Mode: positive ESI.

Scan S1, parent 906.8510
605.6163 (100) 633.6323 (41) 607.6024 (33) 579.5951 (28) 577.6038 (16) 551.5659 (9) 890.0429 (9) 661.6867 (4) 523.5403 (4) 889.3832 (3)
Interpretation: Composition C57H112NO6+; not identified further. This scan alone may not settle the call. RT = 1745 s

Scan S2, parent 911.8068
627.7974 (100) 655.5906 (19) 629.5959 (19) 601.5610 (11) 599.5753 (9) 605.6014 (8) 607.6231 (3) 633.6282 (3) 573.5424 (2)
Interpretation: Composition C57H108NaO6+; not identified further. This scan alone may not settle the call. RT = 1746 s

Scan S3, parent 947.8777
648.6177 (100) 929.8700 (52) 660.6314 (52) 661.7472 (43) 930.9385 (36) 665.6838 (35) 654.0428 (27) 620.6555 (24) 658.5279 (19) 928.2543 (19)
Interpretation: Ion formula probably C59H115N2O6+. Another ion of the same compound would help confirm this. Confidence 0.89. RT = 1747 s.
Peak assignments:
m/z 929.8700 C59H113N2O5+ (H2O lost)
m/z 665.6838 C44H89O3+
m/z 660.6314 C43H82NO3+

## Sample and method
Organism: Homo sapiens
Mass spectrometer: LTQ Orbitrap Velos
Preparation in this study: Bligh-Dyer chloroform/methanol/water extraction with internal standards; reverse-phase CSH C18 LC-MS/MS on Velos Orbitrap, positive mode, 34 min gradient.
Material: cells
Time: 48 h
Treatment: viral protein NSP11 plasmid
Strain: HEK293T
Dataset: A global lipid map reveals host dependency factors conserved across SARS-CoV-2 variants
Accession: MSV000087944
